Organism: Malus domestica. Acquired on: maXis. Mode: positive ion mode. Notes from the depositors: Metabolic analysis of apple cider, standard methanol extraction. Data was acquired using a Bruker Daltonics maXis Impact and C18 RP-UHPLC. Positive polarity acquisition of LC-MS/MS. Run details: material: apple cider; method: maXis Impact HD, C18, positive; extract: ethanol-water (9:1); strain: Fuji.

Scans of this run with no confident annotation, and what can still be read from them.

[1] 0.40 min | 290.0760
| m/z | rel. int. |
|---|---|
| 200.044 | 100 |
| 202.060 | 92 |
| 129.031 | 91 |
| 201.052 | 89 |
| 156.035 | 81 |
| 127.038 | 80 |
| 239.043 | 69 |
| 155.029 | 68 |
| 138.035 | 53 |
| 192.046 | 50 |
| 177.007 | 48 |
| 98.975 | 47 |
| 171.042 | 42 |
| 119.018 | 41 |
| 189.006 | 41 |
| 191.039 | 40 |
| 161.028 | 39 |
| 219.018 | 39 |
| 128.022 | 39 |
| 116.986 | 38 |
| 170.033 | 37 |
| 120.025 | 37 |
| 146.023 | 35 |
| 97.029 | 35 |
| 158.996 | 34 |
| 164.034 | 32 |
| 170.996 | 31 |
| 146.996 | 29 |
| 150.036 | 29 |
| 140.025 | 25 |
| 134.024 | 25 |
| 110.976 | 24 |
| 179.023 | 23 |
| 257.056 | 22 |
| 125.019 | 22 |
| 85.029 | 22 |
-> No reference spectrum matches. Formula: undetermined. Precursor loses C6H10O5 to 128.022.

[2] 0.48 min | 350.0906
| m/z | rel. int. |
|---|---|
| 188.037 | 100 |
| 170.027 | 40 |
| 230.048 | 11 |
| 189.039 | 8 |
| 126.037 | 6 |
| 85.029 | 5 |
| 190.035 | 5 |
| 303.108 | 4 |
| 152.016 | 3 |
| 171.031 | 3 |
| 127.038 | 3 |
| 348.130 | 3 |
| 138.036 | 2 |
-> Likely formula C13H19NO8S ([M+H]+, ion C13H20NO8S+). This scan alone may not settle the call. Confidence 0.77.

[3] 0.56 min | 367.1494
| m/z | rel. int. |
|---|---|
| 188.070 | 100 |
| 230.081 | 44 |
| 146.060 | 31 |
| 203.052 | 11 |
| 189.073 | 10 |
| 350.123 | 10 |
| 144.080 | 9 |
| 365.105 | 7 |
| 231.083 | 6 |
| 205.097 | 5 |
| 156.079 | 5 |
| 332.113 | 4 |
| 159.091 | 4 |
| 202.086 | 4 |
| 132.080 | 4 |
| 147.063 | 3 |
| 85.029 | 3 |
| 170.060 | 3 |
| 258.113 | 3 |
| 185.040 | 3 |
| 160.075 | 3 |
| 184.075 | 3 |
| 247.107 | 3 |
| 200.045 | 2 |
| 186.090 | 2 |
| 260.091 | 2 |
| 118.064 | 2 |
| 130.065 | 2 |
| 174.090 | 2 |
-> Peaks explained: 230.081 C13H12NO3+, 188.070 C11H10NO2+. [M+H]+ of C17H22N2O7; a weak lead is 1-beta-D-Glucopyranosyl-L-tryptophan, NC(Cc1cn(C2OC(CO)C(O)C(O)C2O)c2ccccc12)C(=O)O or something close to it. Confidence 0.62.
Chance of each structure for C17H22N2O7 [M+H]+: Tryptophan 2-C-mannoside, NC(Cc1c(C2OC(CO)C(O)C(O)C2O)[nH]c2ccccc12)C(=O)O: 0.29; 1-beta-D-Glucopyranosyl-L-tryptophan, NC(Cc1cn(C2OC(CO)C(O)C(O)C2O)c2ccccc12)C(=O)O: 0.09; NC(Cc1c[nH]c2ccccc12)C(=O)OC1C(O)OC(CO)C(O)C1O: 0.04; none of these: 0.58

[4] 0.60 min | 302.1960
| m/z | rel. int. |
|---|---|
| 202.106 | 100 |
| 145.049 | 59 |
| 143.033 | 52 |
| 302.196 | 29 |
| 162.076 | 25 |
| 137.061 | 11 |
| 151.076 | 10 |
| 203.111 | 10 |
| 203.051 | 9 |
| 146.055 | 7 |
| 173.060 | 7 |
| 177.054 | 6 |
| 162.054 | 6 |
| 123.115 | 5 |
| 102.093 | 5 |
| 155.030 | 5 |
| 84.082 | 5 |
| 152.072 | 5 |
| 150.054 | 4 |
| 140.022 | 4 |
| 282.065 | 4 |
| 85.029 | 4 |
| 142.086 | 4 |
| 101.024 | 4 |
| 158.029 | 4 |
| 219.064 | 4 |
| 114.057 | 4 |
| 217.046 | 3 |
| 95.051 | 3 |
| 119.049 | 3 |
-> [M+H]+ of C15H27NO5; best candidate, uncertain: CC1(C)CC(O)CC(C)(C)N1CCOC(=O)CCC(=O)O. This scan alone may not settle the call. Confidence 0.69.
Chance of each structure for C15H27NO5 [M+H]+: CC1(C)CC(O)CC(C)(C)N1CCOC(=O)CCC(=O)O: 0.69; none of these: 0.31

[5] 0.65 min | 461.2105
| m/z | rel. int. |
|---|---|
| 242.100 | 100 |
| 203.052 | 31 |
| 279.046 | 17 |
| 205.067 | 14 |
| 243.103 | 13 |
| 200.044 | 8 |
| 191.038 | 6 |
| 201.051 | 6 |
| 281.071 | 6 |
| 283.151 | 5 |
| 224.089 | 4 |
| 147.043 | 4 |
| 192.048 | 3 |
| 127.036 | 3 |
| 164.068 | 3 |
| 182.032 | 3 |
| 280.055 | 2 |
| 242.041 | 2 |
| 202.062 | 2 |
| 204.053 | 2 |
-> Composition C18H34N2NaO10+; not identified further. This scan alone may not settle the call. Confidence 0.90.

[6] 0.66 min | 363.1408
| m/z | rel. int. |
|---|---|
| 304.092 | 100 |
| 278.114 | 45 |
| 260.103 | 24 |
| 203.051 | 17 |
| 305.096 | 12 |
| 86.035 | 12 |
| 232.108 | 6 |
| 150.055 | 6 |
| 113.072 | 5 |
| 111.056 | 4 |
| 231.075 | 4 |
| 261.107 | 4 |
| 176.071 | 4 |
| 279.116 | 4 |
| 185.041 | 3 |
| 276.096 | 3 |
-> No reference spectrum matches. Formula: undetermined.

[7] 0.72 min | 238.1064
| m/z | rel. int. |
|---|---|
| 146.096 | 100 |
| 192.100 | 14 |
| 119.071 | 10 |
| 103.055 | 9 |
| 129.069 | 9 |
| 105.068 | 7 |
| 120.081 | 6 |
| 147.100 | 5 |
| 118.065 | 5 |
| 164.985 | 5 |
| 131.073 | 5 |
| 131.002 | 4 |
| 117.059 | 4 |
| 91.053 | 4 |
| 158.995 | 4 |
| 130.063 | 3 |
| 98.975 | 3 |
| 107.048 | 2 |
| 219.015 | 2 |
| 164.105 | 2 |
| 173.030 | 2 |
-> Likely formula C12H15NO4 ([M+H]+, ion C12H16NO4+). Class: Carboxylic acids and derivatives. This scan alone may not settle the call. Confidence 0.92.
Chance of each structure for C12H15NO4 [M+H]+: 1-carboxyethylphenylalanine, CC(NC(Cc1ccccc1)C(=O)O)C(=O)O: 0.27; none of these: 0.73

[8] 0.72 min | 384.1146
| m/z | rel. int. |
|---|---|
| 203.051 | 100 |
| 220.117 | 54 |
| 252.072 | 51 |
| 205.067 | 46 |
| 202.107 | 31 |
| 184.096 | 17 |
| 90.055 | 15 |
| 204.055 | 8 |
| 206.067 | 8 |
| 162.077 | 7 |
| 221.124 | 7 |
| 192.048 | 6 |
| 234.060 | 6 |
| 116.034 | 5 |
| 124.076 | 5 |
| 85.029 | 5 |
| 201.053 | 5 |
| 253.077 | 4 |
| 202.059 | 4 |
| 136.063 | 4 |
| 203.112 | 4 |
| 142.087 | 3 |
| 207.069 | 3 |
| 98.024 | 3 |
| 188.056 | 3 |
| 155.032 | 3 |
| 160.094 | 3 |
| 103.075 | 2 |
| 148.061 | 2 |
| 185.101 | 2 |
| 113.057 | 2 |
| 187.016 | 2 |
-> Main product ions: 234.060 C8H12NO7+, 206.067 C8H8N5O2+, 203.051 C3H11N2O8+, 184.096 C9H14NO3+, 162.077 C7H8N5+, 90.055 C3H8NO2+. [M+H]+ of C14H17N5O8; best candidate, uncertain: S-N6-succinyladenosine, O=C(O)CC(Nc1ncnc2c1ncn2C1OC(CO)C(O)C1O)C(=O)O. Confidence 0.68.
Chance of each structure for C14H17N5O8 [M+H]+: S-N6-succinyladenosine, O=C(O)CC(Nc1ncnc2c1ncn2C1OC(CO)C(O)C1O)C(=O)O: 0.68; none of these: 0.32
